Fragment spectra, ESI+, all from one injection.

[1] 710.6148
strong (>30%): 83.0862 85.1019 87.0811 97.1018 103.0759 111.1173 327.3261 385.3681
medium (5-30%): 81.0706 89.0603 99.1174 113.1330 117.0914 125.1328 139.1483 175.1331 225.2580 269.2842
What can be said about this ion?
Ion formula probably C39H84NO9+. (p = 0.54). Eluted at 12.0 min.
Fragment ions: 81.0706 C6H9+; 83.0862 C6H11+; 85.1019 C6H13+; 87.0811 C5H11O+; 97.1018 C7H13+; 99.1174 C7H15+; 103.0759 C5H11O2+; 111.1173 C8H15+; 113.1330 C8H17+; 117.0914 C6H13O2+; 125.1328 C9H17+; 139.1483 C10H19+; 175.1331 C9H19O3+; 225.2580 C16H33+; 269.2842 C18H37O+; 327.3261 C21H43O2+; 385.3681 C24H49O3+

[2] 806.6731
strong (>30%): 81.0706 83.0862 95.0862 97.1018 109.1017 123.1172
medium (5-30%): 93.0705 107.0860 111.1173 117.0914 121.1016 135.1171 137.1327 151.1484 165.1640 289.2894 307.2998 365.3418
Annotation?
By mass alone: 165.1640 C12H21+, 151.1484 C11H19+, 137.1327 C10H17+, 135.1171 C10H15+, 123.1172 C9H15+, 121.1016 C9H13+, 117.0914 C6H13O2+, 111.1173 C8H15+, 109.1017 C8H13+, 107.0860 C8H11+, 97.1018 C7H13+, 95.0862 C7H11+, 93.0705 C7H9+, 83.0862 C6H11+, 81.0706 C6H9+. No confident formula. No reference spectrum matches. Eluted at 12.2 min.

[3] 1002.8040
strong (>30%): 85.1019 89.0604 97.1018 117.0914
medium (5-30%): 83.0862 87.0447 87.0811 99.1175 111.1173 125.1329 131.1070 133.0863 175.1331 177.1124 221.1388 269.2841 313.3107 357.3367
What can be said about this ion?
Ion formula probably C53H112NO15+. (p = 0.72). Eluted at 12.2 min.
Fragment ions: 83.0862 C6H11+; 85.1019 C6H13+; 87.0447 C4H7O2+; 87.0811 C5H11O+; 97.1018 C7H13+; 99.1175 C7H15+; 111.1173 C8H15+; 117.0914 C6H13O2+; 125.1329 C9H17+; 131.1070 C7H15O2+; 175.1331 C9H19O3+; 269.2841 C18H37O+; 313.3107 C20H41O2+; 357.3367 C22H45O3+

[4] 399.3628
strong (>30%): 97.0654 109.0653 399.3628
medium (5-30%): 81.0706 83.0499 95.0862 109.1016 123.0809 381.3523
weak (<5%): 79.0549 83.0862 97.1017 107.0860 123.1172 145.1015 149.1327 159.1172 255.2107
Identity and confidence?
Tentatively campest-4-en-3-one, CC(C)C(C)CCC(C)C1CCC2C3CCC4=CC(=O)CCC4(C)C3CCC12C (C28H46O, [M+H]+). (p = 0.70). Eluted at 12.1 min.
Fragment ions: 81.0706 C6H9+; 83.0499 C5H7O+; 95.0862 C7H11+; 97.0654 C6H9O+; 97.1017 C7H13+; 109.0653 C7H9O+; 109.1016 C8H13+; 123.0809 C8H11O+; 159.1172 C12H15+; 255.2107 C19H27+; 381.3523 C28H45+; 399.3628 C28H47O+ precursor
Candidates for C28H46O [M+H]+, with the chance of each: campest-4-en-3-one, CC(C)C(C)CCC(C)C1CCC2C3CCC4=CC(=O)CCC4(C)C3CCC12C, p=0.70; CCC(C)CCCC(C)C1CCC2C3CCC4=CC(=O)CCC4(C)C3CCC12C, p=0.03; not listed, p=0.27

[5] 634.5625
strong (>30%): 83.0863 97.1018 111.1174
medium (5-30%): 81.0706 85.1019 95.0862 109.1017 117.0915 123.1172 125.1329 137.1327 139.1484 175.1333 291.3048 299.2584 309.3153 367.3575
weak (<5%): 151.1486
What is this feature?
Ion formula probably C36H76NO7+. (p = 0.69). Eluted at 12.1 min.
Fragment ions: 81.0706 C6H9+; 83.0863 C6H11+; 85.1019 C6H13+; 95.0862 C7H11+; 97.1018 C7H13+; 109.1017 C8H13+; 111.1174 C8H15+; 117.0915 C6H13O2+; 123.1172 C9H15+; 125.1329 C9H17+; 137.1327 C10H17+; 139.1484 C10H19+; 151.1486 C11H19+; 175.1333 C9H19O3+; 291.3048 C21H39+; 299.2584 C18H35O3+; 309.3153 C21H41O+
Candidates for C36H72O7 [M+NH4]+, with the chance of each: CCCCCCCCC=CCCCCCCCCOCC(C)OCC(C)OCC(C)OCC(C)OCC(C)OCC(C)O (in silico), p=0.15; not listed, p=0.85

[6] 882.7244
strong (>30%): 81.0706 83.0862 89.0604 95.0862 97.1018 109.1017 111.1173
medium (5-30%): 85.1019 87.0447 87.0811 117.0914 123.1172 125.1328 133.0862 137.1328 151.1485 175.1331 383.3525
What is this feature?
Ion formula probably C48H100NO12+. This ion alone may not settle the call. (p = 0.71). Eluted at 12.0 min.
Fragment ions: 81.0706 C6H9+; 83.0862 C6H11+; 85.1019 C6H13+; 87.0447 C4H7O2+; 87.0811 C5H11O+; 95.0862 C7H11+; 97.1018 C7H13+; 109.1017 C8H13+; 111.1173 C8H15+; 117.0914 C6H13O2+; 123.1172 C9H15+; 125.1328 C9H17+; 137.1328 C10H17+; 151.1485 C11H19+; 175.1331 C9H19O3+; 383.3525 C24H47O3+

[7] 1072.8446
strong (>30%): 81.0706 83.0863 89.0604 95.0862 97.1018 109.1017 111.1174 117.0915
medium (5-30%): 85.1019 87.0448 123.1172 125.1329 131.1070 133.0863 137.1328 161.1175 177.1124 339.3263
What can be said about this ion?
By mass alone: 137.1328 C10H17+, 133.0863 C6H13O3+, 131.1070 C7H15O2+, 125.1329 C9H17+, 123.1172 C9H15+, 117.0915 C6H13O2+, 111.1174 C8H15+, 109.1017 C8H13+, 97.1018 C7H13+, 95.0862 C7H11+, 89.0604 C4H9O2+, 87.0448 C4H7O2+, 85.1019 C6H13+, 83.0863 C6H11+, 81.0706 C6H9+. Often a marker: 133.0863 (polyethylene glycol unit), 89.0604 (polyethylene glycol unit); isomers are possible. No confident formula. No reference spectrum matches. Eluted at 12.1 min.

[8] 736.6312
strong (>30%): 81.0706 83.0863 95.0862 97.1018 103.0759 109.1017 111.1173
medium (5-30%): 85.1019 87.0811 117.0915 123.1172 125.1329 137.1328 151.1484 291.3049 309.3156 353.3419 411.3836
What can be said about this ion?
Ion formula probably C41H86NO9+. This ion alone may not settle the call. (p = 0.78). Eluted at 12.1 min.
Fragment ions: 81.0706 C6H9+; 83.0863 C6H11+; 85.1019 C6H13+; 87.0811 C5H11O+; 95.0862 C7H11+; 97.1018 C7H13+; 103.0759 C5H11O2+; 109.1017 C8H13+; 111.1173 C8H15+; 117.0915 C6H13O2+; 123.1172 C9H15+; 125.1329 C9H17+; 137.1328 C10H17+; 151.1484 C11H19+; 291.3049 C21H39+; 309.3156 C21H41O+; 353.3419 C23H45O2+

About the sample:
Organism: Mus musculus
Acquired on: Q Exactive
Preparation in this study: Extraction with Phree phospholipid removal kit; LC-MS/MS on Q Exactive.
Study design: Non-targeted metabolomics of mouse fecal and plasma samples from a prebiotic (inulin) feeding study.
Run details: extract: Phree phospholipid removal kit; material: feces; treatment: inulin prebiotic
Project: Plasma and Fecal Samples
